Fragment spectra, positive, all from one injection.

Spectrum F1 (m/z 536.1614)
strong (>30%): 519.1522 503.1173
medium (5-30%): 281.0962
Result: Likely siloxane background ion. A better scan would help confirm this. It comes off at 55.6 min.

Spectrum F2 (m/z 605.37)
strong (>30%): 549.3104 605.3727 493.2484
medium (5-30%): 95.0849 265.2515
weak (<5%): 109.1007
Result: Small ions: 95.0849 C7H11+. It comes off at 53.6 min.

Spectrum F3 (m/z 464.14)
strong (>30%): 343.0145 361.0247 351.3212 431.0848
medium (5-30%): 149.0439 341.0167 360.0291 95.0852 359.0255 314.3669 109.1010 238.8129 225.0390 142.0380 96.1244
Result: Small ions: 109.1010 C8H13+, 95.0852 C7H11+. It comes off at 50.6 min.

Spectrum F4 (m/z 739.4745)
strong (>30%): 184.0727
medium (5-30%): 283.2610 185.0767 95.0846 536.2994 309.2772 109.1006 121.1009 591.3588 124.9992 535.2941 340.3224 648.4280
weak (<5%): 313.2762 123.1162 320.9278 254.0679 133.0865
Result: Small ions: 121.1009 C9H13+, 109.1006 C8H13+, 95.0846 C7H11+. It comes off at 51.9 min.

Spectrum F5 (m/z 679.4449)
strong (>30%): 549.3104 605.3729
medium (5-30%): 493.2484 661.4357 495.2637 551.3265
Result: No annotation. It comes off at 50.7 min.

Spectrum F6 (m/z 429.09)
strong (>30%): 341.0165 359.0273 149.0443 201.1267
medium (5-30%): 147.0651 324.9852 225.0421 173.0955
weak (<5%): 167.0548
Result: Likely siloxane background ion. It comes off at 51.2 min.

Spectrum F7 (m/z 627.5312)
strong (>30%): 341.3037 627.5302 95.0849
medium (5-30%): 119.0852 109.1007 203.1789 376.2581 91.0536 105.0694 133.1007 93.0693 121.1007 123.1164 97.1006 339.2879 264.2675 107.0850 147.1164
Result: Small ions: 147.1164 C11H15+, 133.1007 C10H13+, 123.1164 C9H15+, 121.1007 C9H13+, 119.0852 C9H11+, 109.1007 C8H13+, 107.0850 C8H11+, 105.0694 C8H9+, 97.1006 C7H13+, 95.0849 C7H11+, 93.0693 C7H9+, 91.0536 C7H7+. Possible markers: 91.0536 (benzyl or tropylium). It comes off at 50.4 min.

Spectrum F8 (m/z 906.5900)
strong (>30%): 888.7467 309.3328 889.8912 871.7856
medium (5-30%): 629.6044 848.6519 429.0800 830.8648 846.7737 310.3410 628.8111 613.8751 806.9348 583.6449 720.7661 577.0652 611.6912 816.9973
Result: Ion formula probably C47H87NO13P+. The selected precursor is its M+2 isotope peak. It comes off at 51.5 min.

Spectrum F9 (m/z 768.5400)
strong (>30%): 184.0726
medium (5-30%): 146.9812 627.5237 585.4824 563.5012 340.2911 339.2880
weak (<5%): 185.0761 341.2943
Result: Ion formula probably C43H77NO8P+. The selected precursor is its M+2 isotope peak. It comes off at 54.4 min.

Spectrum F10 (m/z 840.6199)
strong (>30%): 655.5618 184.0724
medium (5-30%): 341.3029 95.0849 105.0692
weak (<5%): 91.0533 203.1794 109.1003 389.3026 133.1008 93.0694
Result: Small ions: 105.0692 C8H9+, 95.0849 C7H11+. It comes off at 53.1 min.

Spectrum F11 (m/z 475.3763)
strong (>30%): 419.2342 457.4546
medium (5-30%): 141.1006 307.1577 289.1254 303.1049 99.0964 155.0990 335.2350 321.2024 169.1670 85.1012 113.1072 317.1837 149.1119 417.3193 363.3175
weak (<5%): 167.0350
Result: Small ions: 113.1072 C6H13N2+, 85.1012 C6H13+. It comes off at 50.4 min.

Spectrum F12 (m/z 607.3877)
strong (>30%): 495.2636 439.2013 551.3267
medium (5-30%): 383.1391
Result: Not annotated. It comes off at 54.5 min.

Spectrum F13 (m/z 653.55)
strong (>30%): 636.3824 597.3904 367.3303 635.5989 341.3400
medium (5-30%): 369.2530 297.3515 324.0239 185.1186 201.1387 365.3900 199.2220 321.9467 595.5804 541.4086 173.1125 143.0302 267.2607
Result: Unknown. It comes off at 52.0 min.

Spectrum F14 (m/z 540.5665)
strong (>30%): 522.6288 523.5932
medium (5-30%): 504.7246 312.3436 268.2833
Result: Likely inorganic or metal-containing ion. It comes off at 55.0 min.

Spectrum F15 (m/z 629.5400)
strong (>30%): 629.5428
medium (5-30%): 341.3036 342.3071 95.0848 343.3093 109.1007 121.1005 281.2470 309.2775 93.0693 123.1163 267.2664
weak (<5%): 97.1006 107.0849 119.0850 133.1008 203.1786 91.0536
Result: Small ions: 133.1008 C10H13+, 123.1163 C9H15+, 121.1005 C9H13+, 119.0850 C9H11+, 109.1007 C8H13+, 107.0849 C8H11+, 97.1006 C7H13+, 95.0848 C7H11+, 93.0693 C7H9+, 91.0536 C7H7+. Possible markers: 91.0536 (benzyl or tropylium). It comes off at 51.6 min.

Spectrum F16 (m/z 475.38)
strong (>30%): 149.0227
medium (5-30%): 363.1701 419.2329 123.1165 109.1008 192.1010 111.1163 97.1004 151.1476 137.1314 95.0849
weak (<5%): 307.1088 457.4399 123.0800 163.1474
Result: Small ions: 151.1476 C11H19+, 137.1314 C10H17+, 123.1165 C9H15+, 111.1163 C8H15+, 109.1008 C8H13+, 97.1004 C7H13+, 95.0849 C7H11+. It comes off at 51.6 min.

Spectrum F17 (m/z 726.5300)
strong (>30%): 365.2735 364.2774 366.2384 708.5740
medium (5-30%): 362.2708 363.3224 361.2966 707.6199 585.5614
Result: Ion formula probably C41H75NO7P+. The selected precursor is its M+2 isotope peak. It comes off at 55.6 min.

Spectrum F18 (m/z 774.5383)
strong (>30%): 390.2689 385.2729
medium (5-30%): 756.5616 184.0633
weak (<5%): 633.5242
Result: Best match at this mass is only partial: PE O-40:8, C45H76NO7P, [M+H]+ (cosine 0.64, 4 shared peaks). It comes off at 55.6 min.

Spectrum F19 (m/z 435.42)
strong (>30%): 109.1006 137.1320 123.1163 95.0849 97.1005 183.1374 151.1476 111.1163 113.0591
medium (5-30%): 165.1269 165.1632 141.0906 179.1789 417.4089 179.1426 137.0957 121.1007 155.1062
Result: Small ions: 165.1632 C12H21+, 165.1269 C11H17O+, 155.1062 C9H15O2+, 151.1476 C11H19+, 141.0906 C8H13O2+, 137.1320 C10H17+, 137.0957 C9H13O+, 123.1163 C9H15+, 121.1007 C9H13+, 111.1163 C8H15+, 109.1006 C8H13+, 97.1005 C7H13+, 95.0849 C7H11+. It comes off at 52.2 min.

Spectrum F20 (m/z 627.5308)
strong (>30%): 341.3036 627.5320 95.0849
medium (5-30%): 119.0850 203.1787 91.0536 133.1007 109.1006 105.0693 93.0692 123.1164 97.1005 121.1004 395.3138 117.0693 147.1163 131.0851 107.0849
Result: Small ions: 147.1163 C11H15+, 133.1007 C10H13+, 131.0851 C10H11+, 123.1164 C9H15+, 121.1004 C9H13+, 119.0850 C9H11+, 117.0693 C9H9+, 109.1006 C8H13+, 107.0849 C8H11+, 105.0693 C8H9+, 97.1005 C7H13+, 95.0849 C7H11+, 93.0692 C7H9+, 91.0536 C7H7+. Possible markers: 91.0536 (benzyl or tropylium). It comes off at 51.4 min.

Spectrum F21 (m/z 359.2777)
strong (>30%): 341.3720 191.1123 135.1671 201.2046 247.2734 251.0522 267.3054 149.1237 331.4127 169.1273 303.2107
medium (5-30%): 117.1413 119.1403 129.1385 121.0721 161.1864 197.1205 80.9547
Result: Small ions: 129.1385 C7H17N2+. It comes off at 54.3 min.

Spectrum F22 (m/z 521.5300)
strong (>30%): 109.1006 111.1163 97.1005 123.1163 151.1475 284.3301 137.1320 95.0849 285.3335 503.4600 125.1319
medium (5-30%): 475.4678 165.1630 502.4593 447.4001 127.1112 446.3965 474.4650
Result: Small ions: 165.1630 C12H21+, 151.1475 C11H19+, 137.1320 C10H17+, 125.1319 C9H17+, 123.1163 C9H15+, 111.1163 C8H15+, 109.1006 C8H13+, 97.1005 C7H13+, 95.0849 C7H11+. It comes off at 54.3 min.

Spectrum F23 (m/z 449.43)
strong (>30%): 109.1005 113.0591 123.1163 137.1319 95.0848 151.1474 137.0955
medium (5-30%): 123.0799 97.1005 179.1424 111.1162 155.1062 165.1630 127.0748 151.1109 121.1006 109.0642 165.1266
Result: Small ions: 165.1630 C12H21+, 155.1062 C9H15O2+, 151.1474 C11H19+, 137.1319 C10H17+, 123.1163 C9H15+, 121.1006 C9H13+, 111.1162 C8H15+, 109.1005 C8H13+, 97.1005 C7H13+, 95.0848 C7H11+. It comes off at 54.9 min.

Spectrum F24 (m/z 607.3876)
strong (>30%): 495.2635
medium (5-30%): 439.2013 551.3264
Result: No confident match or formula. It comes off at 55.6 min.

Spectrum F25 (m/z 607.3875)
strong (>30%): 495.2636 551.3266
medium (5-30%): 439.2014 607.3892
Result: Unknown. It comes off at 52.6 min.

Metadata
Organism or sample type: Homo sapiens
Mass spectrometer: LTQ Orbitrap Velos
Preparation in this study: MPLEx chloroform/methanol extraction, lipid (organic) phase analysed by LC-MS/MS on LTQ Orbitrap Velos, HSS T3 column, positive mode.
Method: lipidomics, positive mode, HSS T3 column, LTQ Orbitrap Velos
Time: 48 h
Extract: MPLEx chloroform phase (lipids)
Material: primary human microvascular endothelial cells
Treatment: mock infection
Title: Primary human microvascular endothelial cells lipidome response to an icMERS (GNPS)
